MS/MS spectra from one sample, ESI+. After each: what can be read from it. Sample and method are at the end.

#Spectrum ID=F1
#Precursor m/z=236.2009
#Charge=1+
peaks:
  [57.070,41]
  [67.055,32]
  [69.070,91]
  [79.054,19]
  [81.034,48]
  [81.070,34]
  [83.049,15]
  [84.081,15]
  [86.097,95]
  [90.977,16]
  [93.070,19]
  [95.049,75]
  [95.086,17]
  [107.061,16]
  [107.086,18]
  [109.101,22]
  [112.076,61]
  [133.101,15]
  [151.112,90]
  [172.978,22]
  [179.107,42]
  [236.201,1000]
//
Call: Probably FA 10:2 amide of piperidine, C15H25NO, as [M+H]+. Estimated probability 0.81. RT = 328 s.
Peak assignments: 57.070 = C4H9+ | 67.055 = C5H7+ | 69.070 = C5H9+ | 79.054 = C6H7+ | 81.034 = C5H5O+ | 81.070 = C6H9+ | 83.049 = C5H7O+ | 84.081 = C5H10N+ | 86.097 = C5H12N+ | 93.070 = C7H9+ | 95.049 = C6H7O+ | 95.086 = C7H11+ | 107.086 = C8H11+ | 109.101 = C8H13+ | 112.076 = C6H10NO+ | 133.101 = C10H13+ | 151.112 = C10H15O+ | 236.201 = C15H26NO+ precursor

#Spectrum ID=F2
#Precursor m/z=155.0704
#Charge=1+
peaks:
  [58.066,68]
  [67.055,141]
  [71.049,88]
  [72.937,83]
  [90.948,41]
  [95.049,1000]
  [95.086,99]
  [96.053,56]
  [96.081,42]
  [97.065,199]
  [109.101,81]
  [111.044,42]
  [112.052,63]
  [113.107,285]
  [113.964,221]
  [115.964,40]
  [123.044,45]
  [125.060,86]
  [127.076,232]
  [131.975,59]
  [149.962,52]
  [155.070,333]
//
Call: C8H11O3+; most likely C8H10O3 as [M+H]+. No structure assigned. Estimated probability 0.73. RT = 326 s.
Peak assignments: 67.055 = C5H7+ | 71.049 = C4H7O+ | 95.049 = C6H7O+ | 97.065 = C6H9O+ | 111.044 = C6H7O2+ | 123.044 = C7H7O2+ | 125.060 = C7H9O2+ | 127.076 = C7H11O2+ | 155.070 = C8H11O3+ precursor

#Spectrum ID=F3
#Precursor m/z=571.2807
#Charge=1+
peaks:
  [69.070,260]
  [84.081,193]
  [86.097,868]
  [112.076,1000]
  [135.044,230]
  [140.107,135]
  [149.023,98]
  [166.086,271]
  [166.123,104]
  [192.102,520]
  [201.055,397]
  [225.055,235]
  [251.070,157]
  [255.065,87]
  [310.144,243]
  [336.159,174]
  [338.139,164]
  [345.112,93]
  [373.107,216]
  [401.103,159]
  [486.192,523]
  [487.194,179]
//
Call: Tentatively O=C(C=CC1C(C(=O)N2CCCCC2)C(C=Cc2ccc3c(c2)OCO3)C1c1ccc2c(c1)OCO2)N1CCCCC1 or a related isomer (C34H38N2O6, [M+H]+). Likely class: Benzodioxoles. Estimated probability 0.52. RT = 334 s.
Structure candidates for C34H38N2O6 [M+H]+, most likely first: O=C(C1C=CC(c2ccc3c(c2)OCO3)C(C=Cc2ccc3c(c2)OCO3)C1C(=O)N1CCCCC1)N1CCCCC1, p=0.14 | O=C(C1C=CC(c2ccc3c(c2)OCO3)C(C(=O)N2CCCCC2)C1C=Cc1ccc2c(c1)OCO2)N1CCCCC1, p=0.05 | O=C(C=CC1C(C(=O)N2CCCCC2)C(C=Cc2ccc3c(c2)OCO3)C1c1ccc2c(c1)OCO2)N1CCCCC1, p=0.03 | O=C(C=CC1C(C(=O)N2CCCCC2)C=CC(c2ccc3c(c2)OCO3)C1c1ccc2c(c1)OCO2)N1CCCCC1, p=0.03 | not listed, p=0.75
Peak assignments: 69.070 = C5H9+ | 84.081 = C5H10N+ | 86.097 = C5H12N+ | 112.076 = C6H10NO+ | 135.044 = C8H7O2+ | 140.107 = C8H14NO+ | 149.023 = C8H5O3+ | 166.086 = C9H12NO2+ | 166.123 = C10H16NO+ | 192.102 = C11H14NO2+ | 201.055 = C12H9O3+ | 225.055 = C14H9O3+ | 251.070 = C16H11O3+ | 255.065 = C15H11O4+ | 310.144 = C19H20NO3+ | 336.159 = C21H22NO3+ | 338.139 = C20H20NO4+ | 345.112 = C22H17O4+ | 373.107 = C23H17O5+ | 401.103 = C24H17O6+ | 486.192 = C29H28NO6+

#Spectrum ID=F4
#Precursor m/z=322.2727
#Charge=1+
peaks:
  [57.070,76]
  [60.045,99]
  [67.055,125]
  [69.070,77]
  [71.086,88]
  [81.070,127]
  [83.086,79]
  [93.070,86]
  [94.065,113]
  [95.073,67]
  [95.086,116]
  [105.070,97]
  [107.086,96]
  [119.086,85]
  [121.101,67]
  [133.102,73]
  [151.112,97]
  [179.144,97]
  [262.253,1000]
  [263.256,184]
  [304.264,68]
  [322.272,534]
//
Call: Low-mass fragments fit 151.112 C10H15O+, 133.102 C10H13+, 121.101 C9H13+, 119.086 C9H11+, 107.086 C8H11+, 105.070 C8H9+, 95.086 C7H11+, 94.065 C6H8N+, 93.070 C7H9+, 83.086 C6H11+, 81.070 C6H9+, 71.086 C5H11+, 69.070 C5H9+, 67.055 C5H7+, 60.045 C2H6NO+, 57.070 C4H9+. Formula: undetermined. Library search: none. RT = 327 s

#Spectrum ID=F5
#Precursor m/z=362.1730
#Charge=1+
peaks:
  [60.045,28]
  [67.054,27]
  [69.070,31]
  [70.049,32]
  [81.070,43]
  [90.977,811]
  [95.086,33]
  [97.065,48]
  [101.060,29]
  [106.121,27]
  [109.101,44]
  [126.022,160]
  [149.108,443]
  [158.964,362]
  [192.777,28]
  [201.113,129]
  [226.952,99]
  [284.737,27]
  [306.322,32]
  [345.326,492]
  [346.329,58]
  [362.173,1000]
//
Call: The ion is C21H25NNaO3+. This ion alone may not settle the call. Some main peaks are unassigned, so the spectrum may be mixed. RT = 324 s

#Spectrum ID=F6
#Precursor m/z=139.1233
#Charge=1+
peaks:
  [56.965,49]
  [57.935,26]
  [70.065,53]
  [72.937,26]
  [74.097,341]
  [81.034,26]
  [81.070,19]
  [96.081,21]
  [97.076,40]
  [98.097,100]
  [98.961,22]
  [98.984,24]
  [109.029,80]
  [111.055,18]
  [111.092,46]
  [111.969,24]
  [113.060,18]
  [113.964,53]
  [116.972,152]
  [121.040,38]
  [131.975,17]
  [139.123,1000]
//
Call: Best ion formula, uncertain: C8H15N2+. The call may need more than this one scan. Estimated probability 0.78. RT = 320 s.
Structure candidates for C8H14N2 [M+H]+, most likely first: 5-methyl-6-propyl-2,3-dihydropyrazine, CCCC1=NCCN=C1C, p=0.17 | not listed, p=0.83
Peak assignments: 70.065 = C4H8N+ | 74.097 = C4H12N+ | 81.070 = C6H9+ | 96.081 = C6H10N+ | 97.076 = C5H9N2+ | 98.097 = C6H12N+ | 111.092 = C6H11N2+ | 139.123 = C8H15N2+ precursor

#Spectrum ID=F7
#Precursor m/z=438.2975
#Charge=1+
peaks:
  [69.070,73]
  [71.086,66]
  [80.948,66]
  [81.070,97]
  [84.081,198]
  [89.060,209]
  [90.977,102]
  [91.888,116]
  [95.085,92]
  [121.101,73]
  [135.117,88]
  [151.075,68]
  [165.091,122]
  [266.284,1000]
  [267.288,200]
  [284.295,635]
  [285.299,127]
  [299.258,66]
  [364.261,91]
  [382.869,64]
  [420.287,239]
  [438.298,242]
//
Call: C21H45NO6P+; most likely C21H44NO6P as [M+H]+. No structure assigned. Likely class: Glycerophospholipids. Estimated probability 0.92. RT = 325 s.
Structure candidates for C21H44NO6P [M+H]+, most likely first: CCCCCCCCCCCCCC=CCC(N)COP(=O)(O)OCC(O)CO (in silico), p=0.09 | CCCCCCCCCCCCCCC=CNCCOP(=O)(O)OCC(O)CO (in silico), p=0.03 | not listed, p=0.88
Peak assignments: 69.070 = C5H9+ | 71.086 = C5H11+ | 81.070 = C6H9+ | 84.081 = C5H10N+ | 95.085 = C7H11+ | 121.101 = C9H13+ | 135.117 = C10H15+ | 151.075 = C9H11O2+ | 165.091 = C10H13O2+ | 266.284 = C18H36N+ | 284.295 = C18H38NO+ | 299.258 = C18H35O3+ | 364.261 = C18H39NO4P+ | 420.287 = C21H43NO5P+ | 438.298 = C21H45NO6P+ precursor

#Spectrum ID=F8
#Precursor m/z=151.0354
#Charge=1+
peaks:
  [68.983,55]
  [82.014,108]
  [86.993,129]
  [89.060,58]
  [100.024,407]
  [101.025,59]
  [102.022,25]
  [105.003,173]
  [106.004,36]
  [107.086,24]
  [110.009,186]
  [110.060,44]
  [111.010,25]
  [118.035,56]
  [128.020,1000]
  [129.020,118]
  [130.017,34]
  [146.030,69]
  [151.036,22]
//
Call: Reads as magnesium adduct ion (MgC5H7N2O2+). Estimated probability 0.79. RT = 328 s

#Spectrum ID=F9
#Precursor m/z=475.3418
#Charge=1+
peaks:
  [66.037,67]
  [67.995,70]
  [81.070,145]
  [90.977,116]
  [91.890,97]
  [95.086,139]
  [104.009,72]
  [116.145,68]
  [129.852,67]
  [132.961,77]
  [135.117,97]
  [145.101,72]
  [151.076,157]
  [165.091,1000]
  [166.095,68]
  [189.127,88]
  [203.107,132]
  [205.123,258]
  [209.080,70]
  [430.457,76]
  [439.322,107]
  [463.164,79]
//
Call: Best ion formula, uncertain: C29H47O5+. Estimated probability 0.90. RT = 324 s.
Peak assignments: 81.070 = C6H9+ | 95.086 = C7H11+ | 135.117 = C10H15+ | 145.101 = C11H13+ | 151.076 = C9H11O2+ | 165.091 = C10H13O2+ | 189.127 = C13H17O+ | 203.107 = C13H15O2+ | 205.123 = C13H17O2+ | 439.322 = C29H43O3+

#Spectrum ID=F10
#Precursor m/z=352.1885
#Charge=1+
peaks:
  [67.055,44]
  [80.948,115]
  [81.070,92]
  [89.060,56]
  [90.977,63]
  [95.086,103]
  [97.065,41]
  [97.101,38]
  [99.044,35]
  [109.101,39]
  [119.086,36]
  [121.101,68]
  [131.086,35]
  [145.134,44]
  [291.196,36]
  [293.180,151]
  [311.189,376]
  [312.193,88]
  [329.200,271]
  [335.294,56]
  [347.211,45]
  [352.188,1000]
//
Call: Tentatively Piperamide-C9:1, O=C(CCCCCCC=Cc1ccc2c(c1)OCO2)N1CCCC1 (C20H27NO3, [M+Na]+). Likely class: Benzodioxoles. This ion alone may not settle the call. Estimated probability 0.61. RT = 319 s.
Peak assignments: 67.055 = C5H7+ | 81.070 = C6H9+ | 95.086 = C7H11+ | 97.065 = C6H9O+ | 97.101 = C7H13+ | 99.044 = C5H7O2+ | 109.101 = C8H13+ | 119.086 = C9H11+ | 121.101 = C9H13+ | 131.086 = C10H11+ | 311.189 = C20H25NO2+• | 329.200 = C20H27NO3+• | 352.188 = C20H27NNaO3+ precursor

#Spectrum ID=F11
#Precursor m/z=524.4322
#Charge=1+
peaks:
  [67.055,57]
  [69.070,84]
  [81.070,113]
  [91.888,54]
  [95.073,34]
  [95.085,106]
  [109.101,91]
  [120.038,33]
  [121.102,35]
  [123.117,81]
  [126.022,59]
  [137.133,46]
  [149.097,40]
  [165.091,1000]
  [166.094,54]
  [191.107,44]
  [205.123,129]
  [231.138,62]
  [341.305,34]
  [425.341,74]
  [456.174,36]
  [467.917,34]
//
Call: C31H58NO5+; most likely C31H54O5 as [M+NH4]+. No structure assigned. Estimated probability 0.77. RT = 333 s.
Peak assignments: 67.055 = C5H7+ | 69.070 = C5H9+ | 81.070 = C6H9+ | 95.085 = C7H11+ | 109.101 = C8H13+ | 123.117 = C9H15+ | 137.133 = C10H17+ | 149.097 = C10H13O+ | 165.091 = C10H13O2+ | 191.107 = C12H15O2+ | 205.123 = C13H17O2+ | 231.138 = C15H19O2+ | 425.341 = C29H45O2+

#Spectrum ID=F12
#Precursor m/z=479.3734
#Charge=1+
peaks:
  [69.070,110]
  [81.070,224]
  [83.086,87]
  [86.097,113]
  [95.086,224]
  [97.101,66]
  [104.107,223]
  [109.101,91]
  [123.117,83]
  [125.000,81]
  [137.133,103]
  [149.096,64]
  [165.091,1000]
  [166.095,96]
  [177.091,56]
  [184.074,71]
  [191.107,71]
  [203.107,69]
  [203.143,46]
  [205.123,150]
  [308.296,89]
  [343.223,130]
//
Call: Low-mass fragments fit 165.091 C10H13O2+, 149.096 C10H13O+, 137.133 C10H17+, 123.117 C9H15+, 109.101 C8H13+, 104.107 C5H14NO+, 97.101 C7H13+, 95.086 C7H11+, 86.097 C5H12N+, 83.086 C6H11+, 81.070 C6H9+, 69.070 C5H9+. Formula: undetermined. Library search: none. RT = 332 s

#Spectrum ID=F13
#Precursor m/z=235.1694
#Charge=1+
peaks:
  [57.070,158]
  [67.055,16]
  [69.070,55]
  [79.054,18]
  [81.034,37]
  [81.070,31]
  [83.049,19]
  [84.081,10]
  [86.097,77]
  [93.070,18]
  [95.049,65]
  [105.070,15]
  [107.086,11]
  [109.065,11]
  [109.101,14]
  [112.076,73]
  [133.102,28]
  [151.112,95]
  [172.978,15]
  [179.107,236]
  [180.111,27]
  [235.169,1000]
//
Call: Mass differences fit C4H8 to 179.107. Low-mass fragments fit 151.112 C10H15O+, 133.102 C10H13+, 109.101 C8H13+, 105.070 C8H9+, 95.049 C6H7O+, 93.070 C7H9+, 86.097 C5H12N+, 83.049 C5H7O+, 81.070 C6H9+, 81.034 C5H5O+, 79.054 C6H7+, 69.070 C5H9+, 67.055 C5H7+, 57.070 C4H9+. Formula: undetermined. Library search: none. RT = 326 s

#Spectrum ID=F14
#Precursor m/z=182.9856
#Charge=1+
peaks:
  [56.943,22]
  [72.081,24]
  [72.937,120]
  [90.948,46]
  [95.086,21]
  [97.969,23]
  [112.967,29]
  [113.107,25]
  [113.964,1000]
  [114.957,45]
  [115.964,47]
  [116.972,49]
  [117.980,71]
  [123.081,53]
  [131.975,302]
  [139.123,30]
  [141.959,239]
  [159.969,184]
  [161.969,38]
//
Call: Likely inorganic or metal-containing ion. Estimated probability 0.80. RT = 321 s

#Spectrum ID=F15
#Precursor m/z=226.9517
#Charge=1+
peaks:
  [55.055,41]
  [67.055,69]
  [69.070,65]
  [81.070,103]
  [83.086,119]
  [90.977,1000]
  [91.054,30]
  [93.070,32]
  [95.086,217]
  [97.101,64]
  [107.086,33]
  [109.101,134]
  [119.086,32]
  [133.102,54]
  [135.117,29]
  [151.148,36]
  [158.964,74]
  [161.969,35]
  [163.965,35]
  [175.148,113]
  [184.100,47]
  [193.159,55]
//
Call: Reads as salt cluster ion (C3HO4F3Na3+). Estimated probability 0.95. RT = 322 s

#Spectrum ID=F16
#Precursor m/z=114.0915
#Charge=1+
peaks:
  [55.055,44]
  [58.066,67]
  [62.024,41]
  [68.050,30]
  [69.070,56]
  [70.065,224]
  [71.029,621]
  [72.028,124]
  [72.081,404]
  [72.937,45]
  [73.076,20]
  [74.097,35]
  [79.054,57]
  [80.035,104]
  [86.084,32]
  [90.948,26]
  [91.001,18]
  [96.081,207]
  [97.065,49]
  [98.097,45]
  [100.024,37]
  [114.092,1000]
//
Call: C6H12NO+; most likely C6H11NO as [M+H]+. No structure assigned. Estimated probability 0.73. RT = 328 s.
Peak assignments: 55.055 = C4H7+ | 58.066 = C3H8N+ | 68.050 = C4H6N+ | 69.070 = C5H9+ | 70.065 = C4H8N+ | 72.081 = C4H10N+ | 79.054 = C6H7+ | 96.081 = C6H10N+ | 97.065 = C6H9O+ | 114.092 = C6H12NO+ precursor

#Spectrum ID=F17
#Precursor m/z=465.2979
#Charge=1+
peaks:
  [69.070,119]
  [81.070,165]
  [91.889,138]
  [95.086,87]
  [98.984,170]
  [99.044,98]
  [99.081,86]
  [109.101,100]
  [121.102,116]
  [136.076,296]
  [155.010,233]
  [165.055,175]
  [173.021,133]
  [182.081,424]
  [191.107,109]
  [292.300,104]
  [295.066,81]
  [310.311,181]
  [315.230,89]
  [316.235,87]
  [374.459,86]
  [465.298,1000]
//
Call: The ion is C28H42NaO4+. This ion alone may not settle the call. RT = 329 s

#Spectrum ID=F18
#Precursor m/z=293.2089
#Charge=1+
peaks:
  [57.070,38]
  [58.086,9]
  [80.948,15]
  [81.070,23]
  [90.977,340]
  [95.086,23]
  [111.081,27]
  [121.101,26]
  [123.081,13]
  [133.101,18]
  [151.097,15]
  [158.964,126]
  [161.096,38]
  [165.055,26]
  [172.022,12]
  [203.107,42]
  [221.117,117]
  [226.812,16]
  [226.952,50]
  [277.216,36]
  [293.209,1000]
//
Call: The ion is C16H30NaO3+. This ion alone may not settle the call. RT = 330 s

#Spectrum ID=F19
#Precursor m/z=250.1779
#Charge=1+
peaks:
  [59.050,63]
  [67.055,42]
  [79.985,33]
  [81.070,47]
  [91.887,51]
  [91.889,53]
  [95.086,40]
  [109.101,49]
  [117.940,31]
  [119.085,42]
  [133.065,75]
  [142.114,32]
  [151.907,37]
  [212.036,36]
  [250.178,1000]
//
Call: The ion is C13H25NNaO2+. This ion alone may not settle the call. RT = 324 s

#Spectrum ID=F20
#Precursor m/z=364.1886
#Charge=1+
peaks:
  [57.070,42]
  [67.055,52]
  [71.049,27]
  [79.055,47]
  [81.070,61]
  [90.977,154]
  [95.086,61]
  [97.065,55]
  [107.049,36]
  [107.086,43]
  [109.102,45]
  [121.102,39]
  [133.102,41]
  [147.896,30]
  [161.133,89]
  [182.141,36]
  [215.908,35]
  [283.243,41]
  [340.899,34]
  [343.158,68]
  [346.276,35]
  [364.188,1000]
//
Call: The ion is C21H27NNaO3+. Likely class: Benzodioxoles. This ion alone may not settle the call. Estimated probability 0.98. RT = 332 s.
Peak assignments: 57.070 = C4H9+ | 67.055 = C5H7+ | 71.049 = C4H7O+ | 79.055 = C6H7+ | 81.070 = C6H9+ | 95.086 = C7H11+ | 97.065 = C6H9O+ | 107.049 = C7H7O+ | 107.086 = C8H11+ | 109.102 = C8H13+ | 121.102 = C9H13+ | 133.102 = C10H13+ | 161.133 = C12H17+ | 364.188 = C21H27NNaO3+ precursor

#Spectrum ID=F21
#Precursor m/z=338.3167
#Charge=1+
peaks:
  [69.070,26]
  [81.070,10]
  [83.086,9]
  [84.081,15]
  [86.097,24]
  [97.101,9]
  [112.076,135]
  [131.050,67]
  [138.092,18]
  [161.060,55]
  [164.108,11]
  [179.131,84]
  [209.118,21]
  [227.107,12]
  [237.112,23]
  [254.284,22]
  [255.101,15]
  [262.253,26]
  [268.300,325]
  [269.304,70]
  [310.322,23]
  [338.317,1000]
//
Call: Low-mass fragments fit 138.092 C8H12NO+, 112.076 C6H10NO+, 86.097 C5H12N+, 69.070 C5H9+. Candidate ion formulas, none certain: C20H40N3O+, score 0.30. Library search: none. RT = 330 s

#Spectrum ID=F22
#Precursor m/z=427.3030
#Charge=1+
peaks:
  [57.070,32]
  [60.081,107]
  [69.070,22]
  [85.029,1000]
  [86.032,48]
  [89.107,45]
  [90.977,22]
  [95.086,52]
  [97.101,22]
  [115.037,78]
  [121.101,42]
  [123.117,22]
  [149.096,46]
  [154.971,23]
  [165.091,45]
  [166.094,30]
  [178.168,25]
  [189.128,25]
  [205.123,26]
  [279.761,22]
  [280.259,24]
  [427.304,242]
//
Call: Low-mass fragments fit 95.086 C7H11+, 85.029 C4H5O2+, 60.081 C3H10N+. Formula: undetermined. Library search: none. RT = 323 s
